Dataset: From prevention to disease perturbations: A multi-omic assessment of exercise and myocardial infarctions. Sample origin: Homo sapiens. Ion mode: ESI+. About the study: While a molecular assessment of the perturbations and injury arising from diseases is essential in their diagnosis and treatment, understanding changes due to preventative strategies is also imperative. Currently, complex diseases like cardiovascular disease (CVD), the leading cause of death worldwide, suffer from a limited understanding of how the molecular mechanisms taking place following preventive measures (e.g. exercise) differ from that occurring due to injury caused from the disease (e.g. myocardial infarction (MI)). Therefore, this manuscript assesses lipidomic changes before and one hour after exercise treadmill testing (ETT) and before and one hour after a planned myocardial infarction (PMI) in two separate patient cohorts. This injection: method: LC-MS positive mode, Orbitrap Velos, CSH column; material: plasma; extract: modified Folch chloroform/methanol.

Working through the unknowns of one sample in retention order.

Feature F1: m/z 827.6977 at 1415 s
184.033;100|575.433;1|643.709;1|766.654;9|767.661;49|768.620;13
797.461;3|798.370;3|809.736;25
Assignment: Ion formula probably C48H96N2O6P+. A better scan would help confirm this. Much of the strong signal is not assigned to this ion.

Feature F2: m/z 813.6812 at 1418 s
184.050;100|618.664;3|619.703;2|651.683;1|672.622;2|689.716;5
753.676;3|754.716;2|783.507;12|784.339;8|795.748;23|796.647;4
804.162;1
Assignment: Ion C47H94N2O6P+, likely [M+H]+ of C47H93N2O6P; structure open. A better scan would help confirm this.

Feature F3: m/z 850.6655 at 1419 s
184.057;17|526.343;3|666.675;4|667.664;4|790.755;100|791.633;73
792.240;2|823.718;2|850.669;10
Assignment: The ion is C50H93NO7P+. A better scan would help confirm this. Much of the strong signal is not assigned to this ion.

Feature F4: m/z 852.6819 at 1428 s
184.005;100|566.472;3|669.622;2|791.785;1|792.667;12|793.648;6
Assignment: Ion formula probably C50H95NO7P+. A better scan would help confirm this.

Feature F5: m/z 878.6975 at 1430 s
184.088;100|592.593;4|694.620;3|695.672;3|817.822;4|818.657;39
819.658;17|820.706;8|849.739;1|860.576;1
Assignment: A weak lead: PC O-44:5, C52H96NO7P, [M+H]+. A better scan would help confirm this.
Peak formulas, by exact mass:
  818.657: C50H91O6P+•

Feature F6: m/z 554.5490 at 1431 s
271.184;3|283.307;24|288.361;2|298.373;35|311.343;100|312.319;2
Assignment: Ion formula probably C35H72NO3+. A better scan would help confirm this.

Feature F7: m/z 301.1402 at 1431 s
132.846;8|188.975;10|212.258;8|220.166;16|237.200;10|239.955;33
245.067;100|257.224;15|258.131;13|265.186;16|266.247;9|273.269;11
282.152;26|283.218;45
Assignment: Ion formula probably C16H22NaO4+. A better scan would help confirm this.

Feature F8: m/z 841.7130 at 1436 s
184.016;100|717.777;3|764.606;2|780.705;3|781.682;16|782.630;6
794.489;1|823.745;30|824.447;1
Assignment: Likely the lipid SM 44:2;O2 (C49H97N2O6P, [M+H]+). A better scan would help confirm this.
Peak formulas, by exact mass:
  184.016: C7H7NO3P+
  781.682: C48H94O5P+ (loss of CH4N2O)

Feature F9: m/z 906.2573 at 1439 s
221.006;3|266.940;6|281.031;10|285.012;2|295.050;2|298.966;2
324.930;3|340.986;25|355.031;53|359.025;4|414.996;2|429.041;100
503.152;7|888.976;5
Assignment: Reads as siloxane background ion. A better scan would help confirm this.

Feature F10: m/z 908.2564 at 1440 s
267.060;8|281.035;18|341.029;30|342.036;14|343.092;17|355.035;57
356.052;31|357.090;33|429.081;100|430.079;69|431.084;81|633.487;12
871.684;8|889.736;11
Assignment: Reads as siloxane background ion. A better scan would help confirm this.

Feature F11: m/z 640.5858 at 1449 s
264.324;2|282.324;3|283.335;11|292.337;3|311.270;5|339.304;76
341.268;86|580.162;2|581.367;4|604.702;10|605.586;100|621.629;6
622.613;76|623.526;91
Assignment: Ion formula probably C39H78NO5+.

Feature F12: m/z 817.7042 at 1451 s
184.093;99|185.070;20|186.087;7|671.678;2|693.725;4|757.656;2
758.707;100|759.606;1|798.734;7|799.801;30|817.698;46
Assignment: Ion formula probably C47H96N2O6P+. What was isolated is the M+2 isotope of that ion.

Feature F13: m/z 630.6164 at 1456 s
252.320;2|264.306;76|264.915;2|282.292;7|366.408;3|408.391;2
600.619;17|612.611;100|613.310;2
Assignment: Ion formula probably C42H80NO2+. A better scan would help confirm this.

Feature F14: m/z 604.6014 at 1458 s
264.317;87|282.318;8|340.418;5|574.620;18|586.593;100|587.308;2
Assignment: Ion formula probably C40H78NO2+. A better scan would help confirm this. Much of the strong signal is not assigned to this ion.

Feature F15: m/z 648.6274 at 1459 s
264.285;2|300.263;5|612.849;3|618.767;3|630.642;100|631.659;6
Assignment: Reads as inorganic or metal-containing ion.

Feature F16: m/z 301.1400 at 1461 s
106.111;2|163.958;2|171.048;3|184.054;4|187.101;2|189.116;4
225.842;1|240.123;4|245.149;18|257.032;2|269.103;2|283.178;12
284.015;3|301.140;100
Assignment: Ion formula probably C16H22NaO4+. A better scan would help confirm this.

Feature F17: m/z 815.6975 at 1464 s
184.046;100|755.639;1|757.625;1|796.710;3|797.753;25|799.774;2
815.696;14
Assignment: Ion formula probably C47H96N2O6P+.

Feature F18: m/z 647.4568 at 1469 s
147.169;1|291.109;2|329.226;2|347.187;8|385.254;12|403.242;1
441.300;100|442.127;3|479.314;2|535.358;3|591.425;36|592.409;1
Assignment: The ion is C42H64O3P+. A better scan would help confirm this.

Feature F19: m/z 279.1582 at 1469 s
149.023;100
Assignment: Ion C16H23O4+, likely [M+H]+ of C16H22O4; structure open. A better scan would help confirm this.
Possible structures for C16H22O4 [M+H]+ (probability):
  0.25 Dibutyl phthalate, CCCCOC(=O)c1ccccc1C(=O)OCCCC
  0.07 Diisobutyl phthalate, CC(C)COC(=O)c1ccccc1C(=O)OCC(C)C
  0.05 Octyl hydrogen phthalate, CCCCCCCCOC(=O)c1ccccc1C(=O)O
  0.63 none of these
Peak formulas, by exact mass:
  149.023: C8H5O3+

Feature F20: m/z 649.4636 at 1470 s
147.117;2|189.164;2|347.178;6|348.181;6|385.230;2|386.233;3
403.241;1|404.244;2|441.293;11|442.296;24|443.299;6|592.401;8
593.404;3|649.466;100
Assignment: Ion formula probably C42H64O3P+. What was isolated is the M+2 isotope of that ion.

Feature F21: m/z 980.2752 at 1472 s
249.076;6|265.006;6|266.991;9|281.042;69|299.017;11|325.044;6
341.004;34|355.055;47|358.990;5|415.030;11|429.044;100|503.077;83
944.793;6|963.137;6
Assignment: Reads as siloxane background ion. A better scan would help confirm this.

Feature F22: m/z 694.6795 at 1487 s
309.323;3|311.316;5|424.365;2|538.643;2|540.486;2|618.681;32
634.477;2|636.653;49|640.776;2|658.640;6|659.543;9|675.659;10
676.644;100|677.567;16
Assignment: Reads as inorganic or metal-containing ion.

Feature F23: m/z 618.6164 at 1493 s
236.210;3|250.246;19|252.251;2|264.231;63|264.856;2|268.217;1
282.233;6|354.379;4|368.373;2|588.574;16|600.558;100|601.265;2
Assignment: The ion is C41H80NO2+. A better scan would help confirm this. Much of the strong signal is not assigned to this ion.

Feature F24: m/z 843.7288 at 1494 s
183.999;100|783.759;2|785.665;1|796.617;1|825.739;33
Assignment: Ion formula probably C49H100N2O6P+. A better scan would help confirm this.

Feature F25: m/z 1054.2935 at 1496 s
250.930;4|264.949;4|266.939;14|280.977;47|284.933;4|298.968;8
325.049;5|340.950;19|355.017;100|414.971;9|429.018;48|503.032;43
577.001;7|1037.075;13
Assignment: Reads as siloxane background ion. A better scan would help confirm this.

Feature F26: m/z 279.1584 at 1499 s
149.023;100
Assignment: Ion C16H23O4+, likely [M+H]+ of C16H22O4; structure open. A better scan would help confirm this.
Possible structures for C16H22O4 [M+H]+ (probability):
  0.25 Dibutyl phthalate, CCCCOC(=O)c1ccccc1C(=O)OCCCC
  0.06 Diisobutyl phthalate, CC(C)COC(=O)c1ccccc1C(=O)OCC(C)C
  0.05 Octyl hydrogen phthalate, CCCCCCCCOC(=O)c1ccccc1C(=O)O
  0.64 none of these
Peak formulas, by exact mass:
  149.023: C8H5O3+

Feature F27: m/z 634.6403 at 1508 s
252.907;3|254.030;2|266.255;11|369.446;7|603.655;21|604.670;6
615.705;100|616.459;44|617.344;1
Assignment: Reads as inorganic or metal-containing ion.

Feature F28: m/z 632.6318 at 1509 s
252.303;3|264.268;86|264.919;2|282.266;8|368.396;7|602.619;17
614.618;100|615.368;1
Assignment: Ion formula probably C42H82NO2+. A better scan would help confirm this.

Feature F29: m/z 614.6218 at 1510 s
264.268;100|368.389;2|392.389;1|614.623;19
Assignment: A weak lead: Cer 42:1;O2, C42H83NO3, [M+H-2H2O]+.
Peak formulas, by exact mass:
  264.268: C18H34N+
  614.623: C42H80NO+ precursor
